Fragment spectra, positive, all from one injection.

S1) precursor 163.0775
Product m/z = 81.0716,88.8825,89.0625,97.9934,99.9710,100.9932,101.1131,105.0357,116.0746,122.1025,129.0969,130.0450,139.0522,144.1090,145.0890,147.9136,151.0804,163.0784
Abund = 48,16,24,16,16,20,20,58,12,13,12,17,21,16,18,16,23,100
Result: Ion formula probably C10H11O2+. This scan alone may not settle the call. Much of the strong signal is not assigned to this ion. RT = 90 s

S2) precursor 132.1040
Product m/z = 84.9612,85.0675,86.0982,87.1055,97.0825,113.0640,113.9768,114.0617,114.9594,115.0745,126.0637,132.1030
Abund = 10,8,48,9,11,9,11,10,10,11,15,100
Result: Ion formula probably C6H14NO2+. RT = 90 s

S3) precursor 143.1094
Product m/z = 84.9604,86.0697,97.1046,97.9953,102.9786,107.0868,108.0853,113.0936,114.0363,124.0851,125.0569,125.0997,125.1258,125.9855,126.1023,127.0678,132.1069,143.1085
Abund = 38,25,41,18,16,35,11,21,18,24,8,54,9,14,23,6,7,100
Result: Losses from the precursor: H2O to 125.0997, CH2O2 to 97.1046. RT = 90 s

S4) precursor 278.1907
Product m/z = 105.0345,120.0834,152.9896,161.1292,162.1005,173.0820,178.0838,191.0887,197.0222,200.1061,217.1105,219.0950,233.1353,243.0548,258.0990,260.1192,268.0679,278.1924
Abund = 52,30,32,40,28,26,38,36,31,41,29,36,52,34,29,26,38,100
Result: Ion formula probably C20H24N+. This scan alone may not settle the call. Much of the strong signal is not assigned to this ion. RT = 92 s

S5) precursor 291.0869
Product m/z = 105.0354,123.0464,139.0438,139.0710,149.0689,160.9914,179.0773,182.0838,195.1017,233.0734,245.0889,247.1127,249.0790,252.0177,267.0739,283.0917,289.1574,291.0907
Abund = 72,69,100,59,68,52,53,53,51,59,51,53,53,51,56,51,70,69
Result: The ion is C15H15O6+. This scan alone may not settle the call. Much of the strong signal is not assigned to this ion. RT = 92 s

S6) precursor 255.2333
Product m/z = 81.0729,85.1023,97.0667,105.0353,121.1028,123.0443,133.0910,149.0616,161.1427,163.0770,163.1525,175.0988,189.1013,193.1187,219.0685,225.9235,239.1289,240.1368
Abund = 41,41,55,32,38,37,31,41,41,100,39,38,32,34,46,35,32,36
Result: Ion formula probably C16H31O2+. Much of the strong signal is not assigned to this ion. RT = 99 s

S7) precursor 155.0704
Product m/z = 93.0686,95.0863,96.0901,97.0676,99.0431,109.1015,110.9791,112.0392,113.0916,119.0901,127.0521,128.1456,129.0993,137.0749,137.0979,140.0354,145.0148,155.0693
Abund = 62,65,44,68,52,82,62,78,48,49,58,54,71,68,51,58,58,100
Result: Ion formula probably C8H11O3+. This scan alone may not settle the call. Much of the strong signal is not assigned to this ion. RT = 100 s

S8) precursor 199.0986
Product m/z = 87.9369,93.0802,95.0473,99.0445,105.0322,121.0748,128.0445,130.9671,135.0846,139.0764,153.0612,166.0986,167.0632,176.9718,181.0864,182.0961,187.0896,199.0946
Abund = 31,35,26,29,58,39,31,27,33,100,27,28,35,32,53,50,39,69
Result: Losses from the precursor: C2H4O2 to 139.0764. RT = 104 s

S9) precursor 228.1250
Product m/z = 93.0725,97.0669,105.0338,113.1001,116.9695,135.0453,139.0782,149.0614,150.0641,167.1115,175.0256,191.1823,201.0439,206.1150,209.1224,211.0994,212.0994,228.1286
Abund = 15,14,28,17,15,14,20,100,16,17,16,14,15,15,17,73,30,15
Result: Ion formula probably C11H18NO4+. RT = 105 s

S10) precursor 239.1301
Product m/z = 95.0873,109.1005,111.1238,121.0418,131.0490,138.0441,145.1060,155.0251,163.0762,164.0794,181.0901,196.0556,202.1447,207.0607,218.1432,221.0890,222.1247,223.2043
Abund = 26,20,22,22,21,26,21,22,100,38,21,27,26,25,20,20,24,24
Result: Ion formula probably C13H19O4+. This scan alone may not settle the call. Much of the strong signal is not assigned to this ion. RT = 108 s

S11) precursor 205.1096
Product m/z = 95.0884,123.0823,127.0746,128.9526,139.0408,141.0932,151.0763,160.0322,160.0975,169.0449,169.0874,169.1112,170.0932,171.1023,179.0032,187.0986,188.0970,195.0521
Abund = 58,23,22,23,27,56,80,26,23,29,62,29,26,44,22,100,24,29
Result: Ion formula probably C9H17O5+. This scan alone may not settle the call. RT = 110 s

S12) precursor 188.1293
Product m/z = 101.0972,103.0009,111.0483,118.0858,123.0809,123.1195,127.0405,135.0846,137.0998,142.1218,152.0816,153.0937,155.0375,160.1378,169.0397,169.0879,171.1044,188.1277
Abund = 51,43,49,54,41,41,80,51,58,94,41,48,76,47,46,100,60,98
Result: Ion C9H18NO3+, likely [M+H]+ of C9H17NO3; structure open. Much of the strong signal is not assigned to this ion. RT = 110 s

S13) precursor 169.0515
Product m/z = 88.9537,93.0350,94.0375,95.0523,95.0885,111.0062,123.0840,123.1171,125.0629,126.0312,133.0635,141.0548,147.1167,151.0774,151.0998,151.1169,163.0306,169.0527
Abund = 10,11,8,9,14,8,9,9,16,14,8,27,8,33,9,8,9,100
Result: Ion formula probably C8H9O4+. RT = 111 s

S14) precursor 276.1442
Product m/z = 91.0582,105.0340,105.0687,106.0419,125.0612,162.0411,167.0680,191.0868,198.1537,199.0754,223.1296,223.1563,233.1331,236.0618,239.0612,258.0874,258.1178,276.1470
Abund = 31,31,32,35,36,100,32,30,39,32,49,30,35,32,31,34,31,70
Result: No annotation. RT = 113 s

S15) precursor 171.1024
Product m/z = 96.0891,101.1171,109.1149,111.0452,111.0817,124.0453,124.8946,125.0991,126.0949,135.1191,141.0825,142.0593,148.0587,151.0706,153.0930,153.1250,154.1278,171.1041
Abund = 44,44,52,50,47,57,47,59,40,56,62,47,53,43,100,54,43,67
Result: Ion formula probably C9H15O3+. Much of the strong signal is not assigned to this ion. RT = 114 s

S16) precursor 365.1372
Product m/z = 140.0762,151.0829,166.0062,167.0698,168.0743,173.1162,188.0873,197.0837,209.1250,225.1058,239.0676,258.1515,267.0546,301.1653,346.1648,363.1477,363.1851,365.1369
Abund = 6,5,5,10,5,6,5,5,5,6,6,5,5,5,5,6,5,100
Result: The ion is C20H22NaO5+. Another ion of the same compound would help confirm this. RT = 117 s

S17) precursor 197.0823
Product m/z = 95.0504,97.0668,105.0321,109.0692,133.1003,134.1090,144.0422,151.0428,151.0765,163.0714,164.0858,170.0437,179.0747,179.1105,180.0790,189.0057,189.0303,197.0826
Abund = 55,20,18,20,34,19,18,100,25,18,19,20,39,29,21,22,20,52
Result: Ion C10H13O4+, likely [M+H]+ of C10H12O4; structure open. RT = 118 s

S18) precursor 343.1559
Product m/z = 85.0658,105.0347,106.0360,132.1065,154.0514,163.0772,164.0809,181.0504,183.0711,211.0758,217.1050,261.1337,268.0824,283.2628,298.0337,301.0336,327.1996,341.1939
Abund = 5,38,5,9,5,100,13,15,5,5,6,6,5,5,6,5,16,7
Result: [M+H]+ of C20H22O5; best candidate, uncertain: Di(propylene glycol) dibenzoate, CC(COCC(C)OC(=O)c1ccccc1)OC(=O)c1ccccc1. Likely class: Benzene and substituted derivatives. RT = 120 s.
Structure candidates for C20H22O5 [M+H]+, most likely first: Di(propylene glycol) dibenzoate, CC(COCC(C)OC(=O)c1ccccc1)OC(=O)c1ccccc1 (54%); 3-(3-benzoyloxypropoxy)propyl benzoate, O=C(OCCCOCCCOC(=O)c1ccccc1)c1ccccc1 (9%); 2-(2-benzoyloxypropoxy)propyl benzoate, CC(COC(=O)c1ccccc1)OCC(C)OC(=O)c1ccccc1 (8%); not listed (29%)
Peak assignments: 217.1050 C17H13+; 211.0758 C14H11O2+; 181.0504 C9H9O4+; 163.0772 C10H11O2+; 105.0347 C7H5O+; 85.0658 C5H9O+

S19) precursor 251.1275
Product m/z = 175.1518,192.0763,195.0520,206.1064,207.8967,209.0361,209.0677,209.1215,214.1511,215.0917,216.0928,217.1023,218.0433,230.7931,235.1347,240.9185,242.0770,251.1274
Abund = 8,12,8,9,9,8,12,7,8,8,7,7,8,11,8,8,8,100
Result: Ion formula probably C12H20NaO4+. Another ion of the same compound would help confirm this. RT = 120 s

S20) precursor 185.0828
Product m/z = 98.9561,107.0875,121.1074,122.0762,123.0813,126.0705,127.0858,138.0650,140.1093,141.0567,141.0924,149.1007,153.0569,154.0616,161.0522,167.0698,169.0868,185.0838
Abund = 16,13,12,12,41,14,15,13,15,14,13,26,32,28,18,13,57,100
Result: Ion formula probably C9H13O4+. RT = 121 s

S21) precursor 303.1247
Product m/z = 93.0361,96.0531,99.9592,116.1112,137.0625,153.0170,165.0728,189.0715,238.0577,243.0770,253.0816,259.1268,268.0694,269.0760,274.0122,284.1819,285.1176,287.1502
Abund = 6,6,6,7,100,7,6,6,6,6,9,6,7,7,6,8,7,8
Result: Ion formula probably C17H19O5+. RT = 122 s.
Peak assignments: 285.1176 C17H17O4+; 189.0715 C15H9+; 165.0728 C13H9+; 137.0625 C8H9O2+

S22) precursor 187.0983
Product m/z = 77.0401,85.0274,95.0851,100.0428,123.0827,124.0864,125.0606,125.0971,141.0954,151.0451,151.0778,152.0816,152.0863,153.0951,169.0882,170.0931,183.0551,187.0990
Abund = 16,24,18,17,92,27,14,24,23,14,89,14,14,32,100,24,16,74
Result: Ion formula probably C9H15O4+. RT = 123 s.
Structure candidates for C9H14O4 [M+H]+, most likely first: dihydroaspyrone, CC(O)CC1=CC(O)C(C)OC1=O (13%); 4-hydroxy-3-methyl-1,10-dioxaspiro[4.5]decan-2-one, CC1C(=O)OC2(CCCCO2)C1O (7%); not listed (80%)
Peak assignments: 187.0990 C9H15O4+ (precursor); 169.0882 C9H13O3+; 151.0778 C9H11O2+; 125.0971 C8H13O+; 125.0606 C7H9O2+; 123.0827 C8H11O+; 95.0851 C7H11+; 77.0401 C6H5+

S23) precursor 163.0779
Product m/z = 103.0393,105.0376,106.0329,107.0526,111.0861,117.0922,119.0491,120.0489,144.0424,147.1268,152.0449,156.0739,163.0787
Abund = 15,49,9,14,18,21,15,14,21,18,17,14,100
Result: Not annotated. RT = 123 s

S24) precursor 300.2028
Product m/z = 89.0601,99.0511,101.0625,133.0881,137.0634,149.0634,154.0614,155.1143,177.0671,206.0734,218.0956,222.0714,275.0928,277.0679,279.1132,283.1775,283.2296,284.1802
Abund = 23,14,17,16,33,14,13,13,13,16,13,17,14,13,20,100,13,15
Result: The ion is C12H30NO7+. This scan alone may not settle the call. Much of the strong signal is not assigned to this ion. RT = 123 s

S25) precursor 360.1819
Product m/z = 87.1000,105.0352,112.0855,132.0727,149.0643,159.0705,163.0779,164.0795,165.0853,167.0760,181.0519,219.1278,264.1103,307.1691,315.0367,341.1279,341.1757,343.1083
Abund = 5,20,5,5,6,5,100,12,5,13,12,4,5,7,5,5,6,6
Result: Ion C20H26NO5+, likely [M+H]+ of C20H25NO5; structure open. RT = 124 s.
Peak assignments: 181.0519 C9H9O4+; 163.0779 C10H11O2+; 105.0352 C7H5O+

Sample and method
Sample origin: Homo sapiens
Instrument: maXis
Preparation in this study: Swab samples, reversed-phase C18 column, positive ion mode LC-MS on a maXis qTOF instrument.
Sample: method: C18 column, positive mode, maXis; material: swab, ear
Dataset: Surferbiome Morocco
